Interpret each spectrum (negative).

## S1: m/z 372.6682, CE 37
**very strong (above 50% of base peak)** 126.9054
Reads as inorganic or metal-containing ion. (p = 0.65) The spectrum may be mixed. Eluted at 51.3 min.

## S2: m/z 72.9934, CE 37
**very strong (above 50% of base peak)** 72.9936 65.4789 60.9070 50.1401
The ion is C2HO3-. Possibly formed in the source. Much of the strong signal is not assigned to this ion. Eluted at 51.3 min.

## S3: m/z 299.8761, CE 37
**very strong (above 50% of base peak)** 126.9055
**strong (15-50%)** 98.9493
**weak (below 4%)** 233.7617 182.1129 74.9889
Reads as inorganic or metal-containing ion. (p = 0.65). Eluted at 51.4 min.

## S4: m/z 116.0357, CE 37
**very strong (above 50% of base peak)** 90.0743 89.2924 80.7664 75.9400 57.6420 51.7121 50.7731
Ion formula probably C4H6NO3-. A better scan would help confirm this. Much of the strong signal is not assigned to this ion. Eluted at 51.2 min.

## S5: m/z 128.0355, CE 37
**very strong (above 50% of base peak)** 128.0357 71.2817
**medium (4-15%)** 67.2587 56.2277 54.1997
Ion formula probably C5H6NO3-. A better scan would help confirm this. Eluted at 51.4 min.

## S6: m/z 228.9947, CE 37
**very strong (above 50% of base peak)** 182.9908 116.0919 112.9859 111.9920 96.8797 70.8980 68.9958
The ion is C4H3F6O4-. Much of the strong signal is not assigned to this ion. Eluted at 51.2 min.

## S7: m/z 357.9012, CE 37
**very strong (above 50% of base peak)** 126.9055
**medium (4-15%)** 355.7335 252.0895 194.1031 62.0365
Reads as inorganic or metal-containing ion. (p = 0.65). Eluted at 51.4 min.

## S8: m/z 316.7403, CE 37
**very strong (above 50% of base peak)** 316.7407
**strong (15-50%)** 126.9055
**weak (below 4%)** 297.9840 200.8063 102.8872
Reads as inorganic or metal-containing ion. (p = 0.65). Eluted at 51.5 min.

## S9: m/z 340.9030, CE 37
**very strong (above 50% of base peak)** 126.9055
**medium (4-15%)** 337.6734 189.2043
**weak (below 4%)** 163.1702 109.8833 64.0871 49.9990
Reads as inorganic or metal-containing ion. (p = 0.65). Eluted at 51.2 min.

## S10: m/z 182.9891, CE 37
**very strong (above 50% of base peak)** 112.9860 [C2F3O2- (CHF3 lost)] 68.9959 [CF3-]
Ion formula probably C3HF6O2-. (p = 0.81). Eluted at 51.3 min.

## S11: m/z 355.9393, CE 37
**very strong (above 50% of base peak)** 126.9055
Reads as inorganic or metal-containing ion. (p = 0.65). Eluted at 51.2 min.

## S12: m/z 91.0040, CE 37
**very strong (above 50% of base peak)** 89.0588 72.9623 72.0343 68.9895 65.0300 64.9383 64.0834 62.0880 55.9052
Ion formula probably C2H3O4-. Another ion of the same compound would help confirm this. Much of the strong signal is not assigned to this ion. Eluted at 51.5 min.

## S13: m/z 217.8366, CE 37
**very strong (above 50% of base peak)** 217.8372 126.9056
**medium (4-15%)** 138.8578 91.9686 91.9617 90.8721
Reads as inorganic or metal-containing ion. (p = 0.65). Eluted at 51.4 min.

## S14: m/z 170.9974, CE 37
**very strong (above 50% of base peak)** 170.9976 [precursor] 96.9604 [HO4S- (C3H6O2 lost)]
**medium (4-15%)** 144.1195
The ion is C3H7O6S-. A better scan would help confirm this. (p = 0.94). Eluted at 51.2 min.

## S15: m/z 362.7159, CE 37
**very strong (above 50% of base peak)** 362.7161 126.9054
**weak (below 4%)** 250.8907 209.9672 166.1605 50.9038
Reads as inorganic or metal-containing ion. (p = 0.65). Eluted at 51.5 min.

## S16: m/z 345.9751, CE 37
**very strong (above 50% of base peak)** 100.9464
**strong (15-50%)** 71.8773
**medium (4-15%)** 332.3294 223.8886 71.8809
Reads as inorganic or metal-containing ion. (p = 0.65). Eluted at 51.5 min.

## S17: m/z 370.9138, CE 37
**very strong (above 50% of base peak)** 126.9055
Reads as inorganic or metal-containing ion. (p = 0.65). Eluted at 51.3 min.

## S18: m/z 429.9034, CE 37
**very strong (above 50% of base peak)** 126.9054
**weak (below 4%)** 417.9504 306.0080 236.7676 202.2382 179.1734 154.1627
Reads as inorganic or metal-containing ion. (p = 0.65). Eluted at 51.3 min.

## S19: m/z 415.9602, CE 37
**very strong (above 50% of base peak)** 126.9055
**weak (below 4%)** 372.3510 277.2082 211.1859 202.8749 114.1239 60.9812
Reads as inorganic or metal-containing ion. (p = 0.65). Eluted at 51.2 min.

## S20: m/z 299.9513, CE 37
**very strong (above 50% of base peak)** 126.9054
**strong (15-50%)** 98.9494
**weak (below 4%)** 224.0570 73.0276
Reads as inorganic or metal-containing ion. (p = 0.65) The spectrum may be mixed. Eluted at 51.4 min.

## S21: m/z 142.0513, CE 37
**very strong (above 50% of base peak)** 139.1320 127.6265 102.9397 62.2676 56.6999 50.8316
Ion formula probably C6H8NO3-. Another ion of the same compound would help confirm this. Much of the strong signal is not assigned to this ion. Eluted at 51.4 min.

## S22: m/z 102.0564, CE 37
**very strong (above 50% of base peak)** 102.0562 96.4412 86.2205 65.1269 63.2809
The ion is C4H8NO2-. A better scan would help confirm this. Much of the strong signal is not assigned to this ion. Eluted at 51.5 min.

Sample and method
Sample origin: Mus musculus
Instrument: Thermo Q Exactive Plus Orbitrap
This injection: treatment: 5 mM glutamine resupply after glutamine-free medium; time: 60 min after glutamine; genotype: wild type; material: primary hepatocytes; chromatography: Other; HILICpak VT50 2D column (150 mm x 2.0 mm, 5 µm particle size, Shodex, Japan)
Study: GLS2KO vs WT mouse hepatocytes
